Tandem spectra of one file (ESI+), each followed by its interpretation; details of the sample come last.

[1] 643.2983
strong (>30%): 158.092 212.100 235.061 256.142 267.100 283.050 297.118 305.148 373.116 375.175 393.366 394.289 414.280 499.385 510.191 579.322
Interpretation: Best ion formula, uncertain: C33H50NaO7P2+. Another ion of the same compound would help confirm this. Observed at 7.0 min.

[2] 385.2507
strong (>30%): 160.996 273.121 [C11H21N4S2+]
medium (5-30%): 102.012 274.123 275.119
Interpretation: Likely formula C19H36N4S2 ([M+H]+, ion C19H37N4S2+). Observed at 7.1 min.
Ranked candidates for C19H36N4S2 [M+H]+: 6-(dioctylamino)-1H-1,3,5-triazine-2,4-dithione, CCCCCCCCN(CCCCCCCC)c1nc(=S)[nH]c(=S)[nH]1: 10%; 6-[bis(2-ethylhexyl)amino]-1H-1,3,5-triazine-2,4-dithione, CCCCC(CC)CN(CC(CC)CCCC)c1nc(=S)[nH]c(=S)[nH]1: 6%; none of these: 84%

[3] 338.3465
strong (>30%): 256.265 [C16H34NO+ loss of C6H10]
medium (5-30%): 98.075 116.104 158.076 175.066 186.053 257.269
weak (<5%): 123.116 [C9H15+] 223.929 303.313
Interpretation: Tentatively N-cyclohexylhexadecanamide, CCCCCCCCCCCCCCCC(=O)NC1CCCCC1 or a related isomer (C22H43NO, [M+H]+). This scan alone may not settle the call. Observed at 6.9 min.
Ranked candidates for C22H43NO [M+H]+: N-cyclohexylhexadecanamide, CCCCCCCCCCCCCCCC(=O)NC1CCCCC1: 51%; none of these: 49%

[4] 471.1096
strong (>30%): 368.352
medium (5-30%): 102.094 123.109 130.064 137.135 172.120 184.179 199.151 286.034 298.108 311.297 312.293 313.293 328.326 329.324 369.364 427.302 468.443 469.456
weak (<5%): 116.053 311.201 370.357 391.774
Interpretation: Best ion formula, uncertain: C26H16N4NaO4+. Another ion of the same compound would help confirm this. Much of the strong signal is not assigned to this ion. Observed at 6.8 min.

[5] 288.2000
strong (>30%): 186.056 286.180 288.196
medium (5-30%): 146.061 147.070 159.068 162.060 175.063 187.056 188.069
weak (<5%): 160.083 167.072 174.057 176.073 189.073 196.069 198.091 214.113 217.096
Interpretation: Likely calcium adduct ion: CaC17H30N+. Observed at 6.9 min.

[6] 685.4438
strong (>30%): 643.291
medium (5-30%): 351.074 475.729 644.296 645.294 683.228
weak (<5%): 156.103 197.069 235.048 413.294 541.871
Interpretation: Best ion formula, uncertain: C42H63NaO4P+. Another ion of the same compound would help confirm this. Much of the strong signal is not assigned to this ion. Observed at 6.9 min.

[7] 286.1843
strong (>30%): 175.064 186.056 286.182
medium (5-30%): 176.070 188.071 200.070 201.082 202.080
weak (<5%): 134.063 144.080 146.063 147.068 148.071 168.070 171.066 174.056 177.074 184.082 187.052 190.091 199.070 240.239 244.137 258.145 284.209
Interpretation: Likely calcium adduct ion: CaC15H29NNa+. Observed at 7.1 min.

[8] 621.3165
strong (>30%): 223.055 271.204 [C19H27O+] 279.116 335.179 453.118 [C21H27O7P2+] 509.186 [C25H35O7P2+]
medium (5-30%): 90.981 122.092 143.085 [C11H11+] 147.018 147.115 159.079 [C11H11O+] 167.088 187.151 205.041 214.138 215.141 [C15H19O+] 216.148 225.060 241.057 243.167 254.146 272.207 280.121 297.127 305.170 336.187 397.071 413.255 433.156 [C19H31O7P2+] 436.121 454.121 455.132 510.173 540.107 565.246 [C29H43O7P2+ loss of C4H8]
Interpretation: Best ion formula, uncertain: C33H51O7P2+. Observed at 7.0 min.
Ranked candidates for C33H50O7P2 [M+H]+: CC(C)(C)c1ccc(OP2OCC3(CO2)COP(=O)(Oc2ccc(C(C)(C)C)cc2C(C)(C)C)OC3)c(C(C)(C)C)c1: 28%; none of these: 72%

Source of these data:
Species: Pseudomonas aeruginosa
Instrument: microTOF LC
Preparation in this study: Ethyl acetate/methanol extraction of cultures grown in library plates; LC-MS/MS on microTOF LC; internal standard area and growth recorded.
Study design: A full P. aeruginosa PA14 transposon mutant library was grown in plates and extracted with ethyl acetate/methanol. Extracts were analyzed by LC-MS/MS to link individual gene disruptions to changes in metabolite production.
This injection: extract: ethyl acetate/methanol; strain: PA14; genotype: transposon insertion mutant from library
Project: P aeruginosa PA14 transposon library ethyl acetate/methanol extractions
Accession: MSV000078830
